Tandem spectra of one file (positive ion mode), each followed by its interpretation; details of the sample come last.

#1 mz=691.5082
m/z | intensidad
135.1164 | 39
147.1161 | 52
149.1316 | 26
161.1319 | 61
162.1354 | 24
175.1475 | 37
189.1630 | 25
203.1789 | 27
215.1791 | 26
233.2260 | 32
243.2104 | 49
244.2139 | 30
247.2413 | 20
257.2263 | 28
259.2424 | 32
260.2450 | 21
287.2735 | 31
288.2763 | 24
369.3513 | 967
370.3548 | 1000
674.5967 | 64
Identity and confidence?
By mass alone: 161.1319 C12H17+, 147.1161 C11H15+. Formula: undetermined. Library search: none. tR 638 s.

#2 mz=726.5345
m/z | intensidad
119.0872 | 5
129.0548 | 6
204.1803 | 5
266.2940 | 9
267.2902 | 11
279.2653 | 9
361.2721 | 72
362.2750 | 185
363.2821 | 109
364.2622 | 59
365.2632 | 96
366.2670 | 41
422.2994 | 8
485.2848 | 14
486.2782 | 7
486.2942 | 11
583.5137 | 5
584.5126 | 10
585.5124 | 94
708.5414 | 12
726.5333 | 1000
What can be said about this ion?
Losses from the precursor: C2H8NO4P to 585.5124. Tentatively the lipid PE O-36:5 (C41H74NO7P, [M+H]+). The selected precursor is its M+2 isotope peak. tR 402 s.

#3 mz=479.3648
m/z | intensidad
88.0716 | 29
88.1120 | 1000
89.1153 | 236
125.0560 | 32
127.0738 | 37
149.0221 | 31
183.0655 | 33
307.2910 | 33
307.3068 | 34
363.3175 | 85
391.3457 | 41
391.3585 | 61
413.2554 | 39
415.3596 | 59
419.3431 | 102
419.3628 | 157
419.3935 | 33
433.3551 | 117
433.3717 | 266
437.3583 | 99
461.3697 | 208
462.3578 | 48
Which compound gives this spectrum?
Losses from the precursor: C2H4O2 to 419.3431. By mass alone: 88.1120 C5H14N+. Ranked ion formulas (unconfirmed): C31H47N2O2+ (score 0.20, explains 51%). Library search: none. tR 332 s.

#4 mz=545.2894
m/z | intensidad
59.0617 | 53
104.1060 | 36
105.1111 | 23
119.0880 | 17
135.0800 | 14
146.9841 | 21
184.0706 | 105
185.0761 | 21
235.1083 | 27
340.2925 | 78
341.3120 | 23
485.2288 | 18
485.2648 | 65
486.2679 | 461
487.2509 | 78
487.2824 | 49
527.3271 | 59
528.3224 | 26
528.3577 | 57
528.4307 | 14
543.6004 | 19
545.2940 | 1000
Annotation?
Losses from the precursor: C2H4O2 to 485.2648. By mass alone: 104.1060 C5H14NO+. Formula: undetermined. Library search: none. tR 136 s.

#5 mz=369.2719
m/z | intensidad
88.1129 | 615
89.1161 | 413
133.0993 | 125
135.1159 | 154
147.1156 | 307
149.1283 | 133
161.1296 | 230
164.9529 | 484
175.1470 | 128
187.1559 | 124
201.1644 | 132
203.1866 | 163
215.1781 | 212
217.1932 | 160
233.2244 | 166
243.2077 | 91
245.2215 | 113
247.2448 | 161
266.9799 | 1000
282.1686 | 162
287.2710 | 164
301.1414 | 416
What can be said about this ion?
By mass alone: 88.1129 C5H14N+. Formula: undetermined. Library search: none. tR 605 s.

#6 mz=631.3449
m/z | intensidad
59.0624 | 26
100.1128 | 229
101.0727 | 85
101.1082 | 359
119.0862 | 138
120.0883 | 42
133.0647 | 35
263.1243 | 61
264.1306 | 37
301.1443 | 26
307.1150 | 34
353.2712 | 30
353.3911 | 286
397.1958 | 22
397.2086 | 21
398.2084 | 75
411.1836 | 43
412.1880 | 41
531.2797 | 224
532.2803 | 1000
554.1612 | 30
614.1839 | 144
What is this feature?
By mass alone: 119.0862 C9H11+, 101.1082 C5H13N2+, 100.1128 C6H14N+. Formula: undetermined. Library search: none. tR 170 s.

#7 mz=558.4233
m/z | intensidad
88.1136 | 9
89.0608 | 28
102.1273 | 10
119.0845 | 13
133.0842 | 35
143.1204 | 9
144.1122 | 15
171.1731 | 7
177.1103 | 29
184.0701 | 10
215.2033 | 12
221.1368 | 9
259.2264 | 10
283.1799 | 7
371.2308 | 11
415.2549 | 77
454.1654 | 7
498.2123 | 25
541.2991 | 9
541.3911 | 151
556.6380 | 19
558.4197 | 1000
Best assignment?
[M+NH4]+ of C27H56O10; best candidate, uncertain: CCCCCCCCCOCCOCCOCCOCCOCCOCCOCCOCCOCCO. tR 54 s.
Possible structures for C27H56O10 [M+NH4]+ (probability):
  CCCCCCCCCOCCOCCOCCOCCOCCOCCOCCOCCOCCO, p=0.54
  other, p=0.46

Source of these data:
Sample origin: Mus musculus
Strain: C57BL/6
Material: plasma
Treatment: high-fat diet, diet reversed to control
Time: 24 weeks of age
Dataset: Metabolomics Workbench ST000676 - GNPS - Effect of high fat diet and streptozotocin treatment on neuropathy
